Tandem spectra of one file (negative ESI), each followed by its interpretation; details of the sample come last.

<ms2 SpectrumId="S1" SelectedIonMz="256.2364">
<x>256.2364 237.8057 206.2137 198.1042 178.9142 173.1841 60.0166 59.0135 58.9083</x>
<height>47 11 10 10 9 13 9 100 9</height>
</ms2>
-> Likely formula C16H32O2 ([M-H]-, ion C16H31O2-). What was isolated is the M+1 isotope of that ion. Observed at 12.3 min. Collision energy 35.

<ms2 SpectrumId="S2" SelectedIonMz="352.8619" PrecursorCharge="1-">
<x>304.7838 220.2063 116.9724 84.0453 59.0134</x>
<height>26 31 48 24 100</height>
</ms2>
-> No confident formula. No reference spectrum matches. Observed at 9.8 min. Collision energy 35.

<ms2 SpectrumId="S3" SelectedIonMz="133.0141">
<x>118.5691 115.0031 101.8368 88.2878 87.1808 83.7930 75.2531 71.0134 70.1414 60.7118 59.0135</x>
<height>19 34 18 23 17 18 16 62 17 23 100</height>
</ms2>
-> Composition C4H5O5-; not identified further. The spectrum may be mixed. Observed at 8.4 min. Collision energy 35.
Peaks: 59.0135 = C2H3O2- (C2H2O3 lost) | 71.0134 = C3H3O2- (CH2O3 lost) | 115.0031 = C4H3O4- (H2O lost)

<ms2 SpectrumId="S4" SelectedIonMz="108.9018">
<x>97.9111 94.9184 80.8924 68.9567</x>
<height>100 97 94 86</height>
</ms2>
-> Likely inorganic or metal-containing ion. Observed at 9.0 min. Collision energy 35.

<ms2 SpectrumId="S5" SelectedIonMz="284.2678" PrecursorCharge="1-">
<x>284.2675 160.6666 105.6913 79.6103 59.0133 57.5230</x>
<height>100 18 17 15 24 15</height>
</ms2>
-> Composition C18H35O2-; not identified further. What was isolated is the M+1 isotope of that ion. Observed at 8.3 min. Collision energy 35.

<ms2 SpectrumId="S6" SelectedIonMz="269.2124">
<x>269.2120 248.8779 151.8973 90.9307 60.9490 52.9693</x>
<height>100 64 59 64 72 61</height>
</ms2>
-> Ion formula probably C16H29O3-. Much of the strong signal is not assigned to this ion. Observed at 11.6 min. Collision energy 35.

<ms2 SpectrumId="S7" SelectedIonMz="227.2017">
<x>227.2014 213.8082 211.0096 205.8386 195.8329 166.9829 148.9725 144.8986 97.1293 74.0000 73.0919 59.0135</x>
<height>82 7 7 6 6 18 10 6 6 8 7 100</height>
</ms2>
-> Likely formula C14H28O2 ([M-H]-, ion C14H27O2-). A better scan would help confirm this. Observed at 8.2 min. Collision energy 35.
Peaks: 59.0135 = C2H3O2- (C12H24 lost) | 227.2014 = C14H27O2- (precursor)
Chance of each structure for C14H28O2 [M-H]-: 0.22 Dodecyl acetate, CCCCCCCCCCCCOC(C)=O | 0.78 none of these

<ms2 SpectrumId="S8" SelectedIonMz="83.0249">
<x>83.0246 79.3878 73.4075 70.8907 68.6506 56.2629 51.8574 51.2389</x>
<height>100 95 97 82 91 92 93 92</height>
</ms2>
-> Ion formula probably C3H3N2O-. A better scan would help confirm this. Much of the strong signal is not assigned to this ion. Observed at 8.8 min. Collision energy 35.

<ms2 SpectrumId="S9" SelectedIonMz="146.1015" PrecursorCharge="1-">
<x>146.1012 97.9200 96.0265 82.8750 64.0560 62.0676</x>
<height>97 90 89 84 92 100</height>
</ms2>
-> Ion formula probably C6H13N2O2-. What was isolated is the M+1 isotope of that ion. Observed at 8.6 min. Collision energy 35.

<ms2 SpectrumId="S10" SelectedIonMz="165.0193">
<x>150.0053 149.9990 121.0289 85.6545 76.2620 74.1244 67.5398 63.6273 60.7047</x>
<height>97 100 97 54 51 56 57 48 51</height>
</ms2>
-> Likely formula C8H6O4 ([M-H]-, ion C8H5O4-). Much of the strong signal is not assigned to this ion. Observed at 10.9 min. Collision energy 35.

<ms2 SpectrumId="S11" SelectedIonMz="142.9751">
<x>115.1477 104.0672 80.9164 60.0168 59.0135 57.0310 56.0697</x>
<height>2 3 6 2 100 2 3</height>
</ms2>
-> Ion formula probably C2H4ClO5-. Another ion of the same compound would help confirm this. The spectrum may be mixed. Observed at 10.3 min. Collision energy 35.

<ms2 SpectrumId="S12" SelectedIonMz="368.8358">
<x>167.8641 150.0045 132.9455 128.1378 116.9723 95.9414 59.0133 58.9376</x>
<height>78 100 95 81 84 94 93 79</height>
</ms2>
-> Likely inorganic or metal-containing ion. Observed at 11.7 min. Collision energy 35.

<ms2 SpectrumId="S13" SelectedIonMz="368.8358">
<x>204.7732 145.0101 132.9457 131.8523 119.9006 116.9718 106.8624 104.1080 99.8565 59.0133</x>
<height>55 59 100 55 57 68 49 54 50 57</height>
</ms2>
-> Likely inorganic or metal-containing ion. Observed at 10.1 min. Collision energy 35.

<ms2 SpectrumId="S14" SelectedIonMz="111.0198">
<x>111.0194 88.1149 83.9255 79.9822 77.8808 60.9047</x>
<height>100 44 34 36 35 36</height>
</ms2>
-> Likely inorganic or metal-containing ion. Observed at 9.5 min. Collision energy 35.

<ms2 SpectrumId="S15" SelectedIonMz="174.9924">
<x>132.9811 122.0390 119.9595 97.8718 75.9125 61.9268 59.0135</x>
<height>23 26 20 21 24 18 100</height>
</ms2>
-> Likely inorganic or metal-containing ion. Observed at 11.3 min. Collision energy 35.

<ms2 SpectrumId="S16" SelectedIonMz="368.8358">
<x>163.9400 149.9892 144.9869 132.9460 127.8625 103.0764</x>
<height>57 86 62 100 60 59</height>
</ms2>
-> Likely inorganic or metal-containing ion. Observed at 11.2 min. Collision energy 35.

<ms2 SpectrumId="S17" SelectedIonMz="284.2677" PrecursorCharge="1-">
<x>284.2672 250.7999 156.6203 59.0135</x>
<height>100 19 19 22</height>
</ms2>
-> Ion formula probably C18H35O2-. What was isolated is the M+1 isotope of that ion. Observed at 10.4 min. Collision energy 35.

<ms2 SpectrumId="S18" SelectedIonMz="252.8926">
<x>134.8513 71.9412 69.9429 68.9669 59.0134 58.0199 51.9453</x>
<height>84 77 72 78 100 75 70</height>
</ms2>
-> Likely inorganic or metal-containing ion. The spectrum may be mixed. Observed at 11.6 min. Collision energy 35.

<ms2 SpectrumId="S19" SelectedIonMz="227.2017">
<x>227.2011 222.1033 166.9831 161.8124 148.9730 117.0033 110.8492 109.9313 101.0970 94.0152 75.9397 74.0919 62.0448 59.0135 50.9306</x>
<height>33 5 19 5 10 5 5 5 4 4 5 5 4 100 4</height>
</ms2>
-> Likely formula C14H28O2 ([M-H]-, ion C14H27O2-). A better scan would help confirm this. The spectrum may be mixed. Observed at 12.1 min. Collision energy 35.
Peaks: 59.0135 = C2H3O2- (C12H24 lost) | 101.0970 = C6H13O- (C8H14O lost) | 227.2011 = C14H27O2- (precursor)
Chance of each structure for C14H28O2 [M-H]-: 0.12 Dodecyl acetate, CCCCCCCCCCCCOC(C)=O | 0.88 none of these

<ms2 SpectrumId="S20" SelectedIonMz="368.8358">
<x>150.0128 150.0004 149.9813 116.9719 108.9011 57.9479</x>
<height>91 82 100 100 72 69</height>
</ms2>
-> Likely inorganic or metal-containing ion. Observed at 12.1 min. Collision energy 35.

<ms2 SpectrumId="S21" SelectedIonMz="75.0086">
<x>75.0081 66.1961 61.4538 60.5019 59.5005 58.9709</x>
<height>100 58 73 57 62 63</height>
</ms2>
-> Composition C2H3O3-; not identified further. Possibly formed in the source. Much of the strong signal is not assigned to this ion. Observed at 10.3 min. Collision energy 35.

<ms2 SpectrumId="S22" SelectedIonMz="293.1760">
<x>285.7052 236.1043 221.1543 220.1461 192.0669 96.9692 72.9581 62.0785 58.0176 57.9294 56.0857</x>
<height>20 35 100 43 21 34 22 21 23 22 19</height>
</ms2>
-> Composition C17H25O4-; not identified further. A better scan would help confirm this. Much of the strong signal is not assigned to this ion. Observed at 11.6 min. Collision energy 35.

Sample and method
Species: Vibrio cholerae
Acquired on: Thermo Fusion Orbitrap
Sample metadata: strain: N16961 background; method: hilic neg; material: bacterial cells; factor: mutanat; sample source: Bacterial origin
Title: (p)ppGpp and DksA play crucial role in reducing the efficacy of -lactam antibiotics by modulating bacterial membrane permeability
